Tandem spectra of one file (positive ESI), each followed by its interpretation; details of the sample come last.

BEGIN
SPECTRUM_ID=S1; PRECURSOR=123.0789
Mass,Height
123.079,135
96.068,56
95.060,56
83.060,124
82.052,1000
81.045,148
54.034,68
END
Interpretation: Not annotated. Elutes at 17.0 min. Collision energy 40.

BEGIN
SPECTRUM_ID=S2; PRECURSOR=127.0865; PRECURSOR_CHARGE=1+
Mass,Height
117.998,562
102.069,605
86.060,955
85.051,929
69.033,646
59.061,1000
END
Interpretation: Best ion formula, uncertain: C6H11N2O+. Elutes at 17.0 min. Collision energy 40.
Assigned peaks: m/z 59.061 C2H7N2+ (loss of C4H4O) | m/z 69.033 C4H5O+ (loss of C2H6N2) | m/z 86.060 C4H8NO+ (loss of C2H3N)

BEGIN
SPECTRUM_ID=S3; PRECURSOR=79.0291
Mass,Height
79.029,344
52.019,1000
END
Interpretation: Likely formula C4H2N2 ([M+H]+, ion C4H3N2+). Elutes at 17.1 min. Collision energy 40.
Assigned peaks: m/z 52.019 C3H2N+ (loss of HCN) | m/z 79.029 precursor

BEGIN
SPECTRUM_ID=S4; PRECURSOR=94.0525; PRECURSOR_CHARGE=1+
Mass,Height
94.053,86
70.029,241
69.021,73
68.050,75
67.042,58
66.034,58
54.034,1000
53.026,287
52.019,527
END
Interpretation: Unassigned. Elutes at 17.1 min. Collision energy 40.

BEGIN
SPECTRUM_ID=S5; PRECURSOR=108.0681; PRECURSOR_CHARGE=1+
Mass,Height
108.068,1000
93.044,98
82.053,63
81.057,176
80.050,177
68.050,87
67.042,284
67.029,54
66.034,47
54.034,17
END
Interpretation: Precursor loses HCN to 81.057. Elutes at 17.0 min. Collision energy 40.

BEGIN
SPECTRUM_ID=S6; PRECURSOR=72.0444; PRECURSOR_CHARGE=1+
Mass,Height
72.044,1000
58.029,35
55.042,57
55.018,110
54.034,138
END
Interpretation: Likely formula C3H5NO ([M+H]+, ion C3H6NO+). Elutes at 17.1 min. Collision energy 40.
Assigned peaks: m/z 54.034 C3H4N+ (loss of H2O) | m/z 55.018 C3H3O+ (loss of NH3) | m/z 58.029 C2H4NO+ (loss of CH2) | m/z 72.044 precursor

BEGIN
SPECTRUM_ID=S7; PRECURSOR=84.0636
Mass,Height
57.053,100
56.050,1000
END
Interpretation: Likely formula C4H6N2 ([M+H]+, ion C4H7N2+). The selected precursor is its M+1 isotope peak. The spectrum may be mixed. Elutes at 17.1 min. Collision energy 40.

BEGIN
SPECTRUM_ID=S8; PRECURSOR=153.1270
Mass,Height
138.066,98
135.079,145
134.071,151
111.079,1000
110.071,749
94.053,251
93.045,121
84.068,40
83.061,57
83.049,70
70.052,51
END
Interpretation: The ion is C10H17O+. A better scan would help confirm this. The spectrum may be mixed. Elutes at 17.1 min. Collision energy 40.

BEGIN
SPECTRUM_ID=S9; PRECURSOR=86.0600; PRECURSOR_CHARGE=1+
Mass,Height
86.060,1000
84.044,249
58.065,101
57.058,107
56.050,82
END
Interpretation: Best ion formula, uncertain: C4H8NO+. Elutes at 17.0 min. Collision energy 40.
Assigned peaks: m/z 56.050 C3H6N+ (loss of CH2O) | m/z 58.065 C3H8N+ (loss of CO) | m/z 86.060 precursor

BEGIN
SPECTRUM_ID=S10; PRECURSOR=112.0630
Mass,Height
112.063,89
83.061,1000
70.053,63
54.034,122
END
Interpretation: No confident match or formula. Elutes at 17.1 min. Collision energy 40.

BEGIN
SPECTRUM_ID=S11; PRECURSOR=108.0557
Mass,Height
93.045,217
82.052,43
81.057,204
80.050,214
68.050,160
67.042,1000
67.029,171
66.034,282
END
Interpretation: Likely formula C5H5N3 ([M+H]+, ion C5H6N3+). The spectrum may be mixed. Elutes at 17.1 min. Collision energy 40.
Assigned peaks: m/z 66.034 C4H4N+ (loss of CH2N2) | m/z 67.029 C3H3N2+ (loss of C2H3N) | m/z 68.050 C4H6N+ (loss of CN2)

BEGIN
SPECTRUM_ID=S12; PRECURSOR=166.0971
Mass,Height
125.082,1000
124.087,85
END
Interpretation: The ion is C8H12N3O+. A better scan would help confirm this. Some main peaks are unassigned, so the spectrum may be mixed. Elutes at 17.1 min. Collision energy 40.

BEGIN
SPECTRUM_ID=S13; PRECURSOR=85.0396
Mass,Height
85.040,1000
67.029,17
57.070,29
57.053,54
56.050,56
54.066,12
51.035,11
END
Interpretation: Best ion formula, uncertain: C3H5N2O+. A better scan would help confirm this. Elutes at 17.1 min. Collision energy 40.

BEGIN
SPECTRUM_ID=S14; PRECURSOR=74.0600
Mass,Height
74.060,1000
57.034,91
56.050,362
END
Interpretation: Tentatively Aminoacetone, CC(=O)CN (C3H7NO, [M+H]+). Elutes at 17.0 min. Collision energy 40.
Assigned peaks: m/z 56.050 C3H6N+ (loss of H2O) | m/z 57.034 C3H5O+ (loss of NH3) | m/z 74.060 precursor
Ranked candidates for C3H7NO [M+H]+: Aminoacetone, CC(=O)CN, p=0.52 | other, p=0.48

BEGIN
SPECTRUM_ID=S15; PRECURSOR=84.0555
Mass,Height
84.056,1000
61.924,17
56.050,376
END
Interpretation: The ion is C3H6N3+. A better scan would help confirm this. Elutes at 17.1 min. Collision energy 40.

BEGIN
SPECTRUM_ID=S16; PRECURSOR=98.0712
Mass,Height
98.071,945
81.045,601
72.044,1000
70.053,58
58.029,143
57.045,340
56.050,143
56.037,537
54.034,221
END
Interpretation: The ion is C4H8N3+. Elutes at 17.1 min. Collision energy 40.
Assigned peaks: m/z 54.034 C3H4N+ (loss of CH4N2) | m/z 56.050 C3H6N+ (loss of CH2N2) | m/z 57.045 C2H5N2+ (loss of C2H3N) | m/z 81.045 C4H5N2+ (loss of NH3) | m/z 98.071 precursor

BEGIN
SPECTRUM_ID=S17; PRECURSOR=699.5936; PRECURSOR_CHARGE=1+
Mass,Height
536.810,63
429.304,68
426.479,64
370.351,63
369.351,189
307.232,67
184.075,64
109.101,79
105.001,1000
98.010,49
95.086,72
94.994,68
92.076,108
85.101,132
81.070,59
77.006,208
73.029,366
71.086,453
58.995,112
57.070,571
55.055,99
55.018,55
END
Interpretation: Likely formula C42H82O5S ([M+H]+, ion C42H83O5S+). A better scan would help confirm this. Elutes at 17.0 min. Collision energy 40.
Assigned peaks: m/z 55.018 C3H3O+ | m/z 55.055 C4H7+ | m/z 57.070 C4H9+ | m/z 58.995 C2H3S+ | m/z 71.086 C5H11+ | m/z 73.029 C3H5O2+ | m/z 77.006 C2H5OS+ | m/z 81.070 C6H9+ | m/z 85.101 C6H13+ | m/z 94.994 C5H3S+ | m/z 95.086 C7H11+ | m/z 105.001 C3H5O2S+ | m/z 109.101 C8H13+ | m/z 369.351 C27H45+ | m/z 429.304 C24H45O4S+
Ranked candidates for C42H82O5S [M+H]+: octadecyl 3-(3-octadecoxy-3-oxopropyl)sulfinylpropanoate, CCCCCCCCCCCCCCCCCCOC(=O)CCS(=O)CCC(=O)OCCCCCCCCCCCCCCCCCC, p=0.30 | CC(C)CCCCCCCCCCCCCCCOC(=O)CC[S+]([O-])CCC(=O)OCCCCCCCCCCCCCCCC(C)C (in silico), p=0.03 | other, p=0.67

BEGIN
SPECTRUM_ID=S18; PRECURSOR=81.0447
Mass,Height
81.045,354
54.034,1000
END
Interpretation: Likely formula C4H4N2 ([M+H]+, ion C4H5N2+). Elutes at 17.0 min. Collision energy 40.
Assigned peaks: m/z 54.034 C3H4N+ (loss of HCN) | m/z 81.045 precursor
Ranked candidates for C4H4N2 [M+H]+: Pyrimidine, c1cncnc1, p=0.15 | Pyridazine, c1ccnnc1, p=0.07 | Pyrazine, c1cnccn1, p=0.07 | other, p=0.71

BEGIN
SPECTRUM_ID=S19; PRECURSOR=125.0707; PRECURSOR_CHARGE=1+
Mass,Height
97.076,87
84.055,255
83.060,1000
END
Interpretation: Likely formula C6H8N2O ([M+H]+, ion C6H9N2O+). Elutes at 17.0 min. Collision energy 40.
Assigned peaks: m/z 83.060 C4H7N2+ (loss of C2H2O) | m/z 97.076 C5H9N2+ (loss of CO)
Ranked candidates for C6H8N2O [M+H]+: 1-(1-methylimidazol-2-yl)ethanone, CC(=O)c1nccn1C, p=0.12 | other, p=0.88

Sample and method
Organism: Canis lupus familiaris
Instrument: Thermo Q Exactive Orbitrap
Material: serum
This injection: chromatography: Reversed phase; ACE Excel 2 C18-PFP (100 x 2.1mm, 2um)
Dataset: Canine Diabetes - Preliminary Evaluation of Testing Methods
Repository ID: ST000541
